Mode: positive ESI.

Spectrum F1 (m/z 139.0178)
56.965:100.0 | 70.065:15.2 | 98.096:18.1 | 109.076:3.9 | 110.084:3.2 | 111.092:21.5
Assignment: Reads as inorganic or metal-containing ion. Observed at 12.9 min.

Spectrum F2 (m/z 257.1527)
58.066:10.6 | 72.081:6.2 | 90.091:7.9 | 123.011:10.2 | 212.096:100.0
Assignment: Small ions: 90.091 C4H12NO+, 72.081 C4H10N+, 58.066 C3H8N+. Observed at 12.9 min.

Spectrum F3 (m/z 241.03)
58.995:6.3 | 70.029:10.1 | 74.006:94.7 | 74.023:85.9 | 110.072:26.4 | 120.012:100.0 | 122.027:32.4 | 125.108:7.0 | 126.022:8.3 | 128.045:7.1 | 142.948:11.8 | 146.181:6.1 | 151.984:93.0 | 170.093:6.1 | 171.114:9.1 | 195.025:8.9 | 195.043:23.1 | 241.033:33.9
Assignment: No confident match or formula. Observed at 13.0 min.

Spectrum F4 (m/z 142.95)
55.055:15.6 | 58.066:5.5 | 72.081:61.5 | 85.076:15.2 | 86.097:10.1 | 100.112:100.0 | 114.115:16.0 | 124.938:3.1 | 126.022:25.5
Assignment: Unassigned. Observed at 13.0 min.

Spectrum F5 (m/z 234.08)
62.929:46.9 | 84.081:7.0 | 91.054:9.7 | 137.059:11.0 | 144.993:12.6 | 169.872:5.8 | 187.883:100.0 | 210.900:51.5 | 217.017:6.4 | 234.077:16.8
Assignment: Reads as inorganic or metal-containing ion. Observed at 13.0 min.

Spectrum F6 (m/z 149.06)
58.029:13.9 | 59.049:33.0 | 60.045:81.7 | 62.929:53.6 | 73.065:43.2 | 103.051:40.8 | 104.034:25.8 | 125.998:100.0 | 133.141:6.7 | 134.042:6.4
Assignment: Small ions: 73.065 C4H9O+. Observed at 13.0 min.

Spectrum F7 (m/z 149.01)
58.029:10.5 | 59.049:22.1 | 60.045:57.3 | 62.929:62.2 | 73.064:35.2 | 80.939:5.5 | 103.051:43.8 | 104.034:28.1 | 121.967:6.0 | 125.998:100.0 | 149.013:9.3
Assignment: Small ions: 60.045 C2H6NO+, 58.029 C2H4NO+. Observed at 13.0 min.

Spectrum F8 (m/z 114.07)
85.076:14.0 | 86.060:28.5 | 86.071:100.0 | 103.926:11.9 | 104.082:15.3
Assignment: Unassigned. Observed at 13.0 min.

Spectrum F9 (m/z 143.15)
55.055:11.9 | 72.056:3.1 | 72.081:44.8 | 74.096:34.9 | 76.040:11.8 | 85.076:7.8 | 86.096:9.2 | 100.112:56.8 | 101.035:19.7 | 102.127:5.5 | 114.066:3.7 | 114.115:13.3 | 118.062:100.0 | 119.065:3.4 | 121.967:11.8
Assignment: Not annotated. Observed at 13.1 min.

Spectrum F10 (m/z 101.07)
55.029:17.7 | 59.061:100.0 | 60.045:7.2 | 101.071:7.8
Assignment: Small ions: 60.045 C2H6NO+, 59.061 C2H7N2+, 55.029 C2H3N2+. Observed at 13.1 min.

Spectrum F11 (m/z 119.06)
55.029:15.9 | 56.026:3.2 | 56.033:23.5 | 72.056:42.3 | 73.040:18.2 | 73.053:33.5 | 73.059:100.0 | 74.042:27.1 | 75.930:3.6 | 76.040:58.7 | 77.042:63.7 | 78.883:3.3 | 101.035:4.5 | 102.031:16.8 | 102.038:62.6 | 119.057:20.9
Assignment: Small ions: 76.040 C2H6NO2+, 55.029 C2H3N2+. Observed at 13.1 min.

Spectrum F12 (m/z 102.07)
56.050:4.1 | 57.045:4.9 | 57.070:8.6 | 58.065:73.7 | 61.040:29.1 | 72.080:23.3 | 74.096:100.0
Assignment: No annotation. Observed at 13.1 min.

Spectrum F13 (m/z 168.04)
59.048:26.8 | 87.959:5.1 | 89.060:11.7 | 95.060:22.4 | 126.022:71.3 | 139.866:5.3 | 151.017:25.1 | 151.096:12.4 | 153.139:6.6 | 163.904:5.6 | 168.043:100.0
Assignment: Small ions: 89.060 C4H9O2+. Possible markers: 89.060 (polyethylene glycol unit). Observed at 13.1 min.

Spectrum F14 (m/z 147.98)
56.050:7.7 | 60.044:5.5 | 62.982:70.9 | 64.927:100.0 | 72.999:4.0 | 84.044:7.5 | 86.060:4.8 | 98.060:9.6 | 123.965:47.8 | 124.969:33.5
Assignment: Reads as inorganic or metal-containing ion. Observed at 13.2 min.

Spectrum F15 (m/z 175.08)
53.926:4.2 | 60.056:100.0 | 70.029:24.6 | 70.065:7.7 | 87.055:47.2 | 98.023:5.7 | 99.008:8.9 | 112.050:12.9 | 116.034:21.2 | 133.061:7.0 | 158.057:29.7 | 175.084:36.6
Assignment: No confident match or formula. Observed at 13.2 min.

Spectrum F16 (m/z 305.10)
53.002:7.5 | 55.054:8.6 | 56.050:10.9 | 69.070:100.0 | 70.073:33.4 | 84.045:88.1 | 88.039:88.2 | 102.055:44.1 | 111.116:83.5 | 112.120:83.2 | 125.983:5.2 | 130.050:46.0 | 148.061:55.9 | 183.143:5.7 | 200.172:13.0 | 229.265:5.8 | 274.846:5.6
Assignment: Small ions: 130.050 C5H8NO3+, 102.055 C4H8NO2+, 88.039 C3H6NO2+, 84.045 C4H6NO+, 69.070 C5H9+, 56.050 C3H6N+, 55.054 C4H7+. Possible markers: 84.045 (glutamate or glutamine fragment). Observed at 13.2 min.

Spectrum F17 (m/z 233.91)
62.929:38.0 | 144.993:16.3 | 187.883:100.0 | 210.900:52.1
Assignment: Reads as inorganic or metal-containing ion. Observed at 13.2 min.

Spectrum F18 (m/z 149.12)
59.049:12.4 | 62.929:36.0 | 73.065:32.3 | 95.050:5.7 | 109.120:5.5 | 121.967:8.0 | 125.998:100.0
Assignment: No annotation. Observed at 13.2 min.

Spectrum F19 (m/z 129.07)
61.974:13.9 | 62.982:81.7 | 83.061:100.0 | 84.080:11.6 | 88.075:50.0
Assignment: Unassigned. Observed at 13.2 min.

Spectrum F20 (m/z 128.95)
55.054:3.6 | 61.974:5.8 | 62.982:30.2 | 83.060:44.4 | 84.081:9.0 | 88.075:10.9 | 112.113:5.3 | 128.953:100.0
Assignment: No confident match or formula. Observed at 13.2 min.

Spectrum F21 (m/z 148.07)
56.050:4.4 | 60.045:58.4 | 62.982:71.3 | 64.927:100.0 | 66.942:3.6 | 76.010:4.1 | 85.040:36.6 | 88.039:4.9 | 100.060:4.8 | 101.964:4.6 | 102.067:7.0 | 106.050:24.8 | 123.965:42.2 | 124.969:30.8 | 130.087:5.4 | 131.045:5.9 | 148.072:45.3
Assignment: Small ions: 106.050 C3H8NO3+, 102.067 C3H8N3O+, 85.040 C3H5N2O+. Observed at 13.3 min.

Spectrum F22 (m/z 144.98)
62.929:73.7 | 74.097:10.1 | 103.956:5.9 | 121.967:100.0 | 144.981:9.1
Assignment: Reads as inorganic or metal-containing ion. Observed at 13.3 min.

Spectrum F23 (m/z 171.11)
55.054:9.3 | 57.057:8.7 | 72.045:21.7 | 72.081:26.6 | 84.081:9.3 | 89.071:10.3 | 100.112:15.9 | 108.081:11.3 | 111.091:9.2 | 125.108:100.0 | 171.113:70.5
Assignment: Small ions: 100.112 C6H14N+, 89.071 C3H9N2O+, 72.081 C4H10N+. Observed at 13.3 min.

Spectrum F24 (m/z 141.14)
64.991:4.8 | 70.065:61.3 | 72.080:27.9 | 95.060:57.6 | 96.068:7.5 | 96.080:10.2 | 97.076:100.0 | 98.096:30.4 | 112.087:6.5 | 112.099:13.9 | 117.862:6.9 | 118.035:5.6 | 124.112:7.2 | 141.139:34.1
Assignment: Small ions: 124.112 C8H14N+, 98.096 C6H12N+, 97.076 C5H9N2+, 72.080 C4H10N+, 70.065 C4H8N+. Possible markers: 70.065 (proline immonium). Observed at 13.3 min.

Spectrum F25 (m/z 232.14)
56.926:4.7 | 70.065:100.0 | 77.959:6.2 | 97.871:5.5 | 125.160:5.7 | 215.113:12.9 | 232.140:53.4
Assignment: Small ions: 70.065 C4H8N+. Possible markers: 70.065 (proline immonium). Observed at 13.3 min.

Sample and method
Organism or sample type: Homo sapiens
MS platform: Q Exactive
Study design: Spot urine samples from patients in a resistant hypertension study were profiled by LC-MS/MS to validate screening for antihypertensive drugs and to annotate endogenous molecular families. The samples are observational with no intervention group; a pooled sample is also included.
Extract: chloroform/methanol/water (1:3:1)
Method: pHILIC, Q Exactive, positive mode MS/MS
Material: urine
Clinical group: resistant hypertension patients
Smoking: NonSmoker
Title: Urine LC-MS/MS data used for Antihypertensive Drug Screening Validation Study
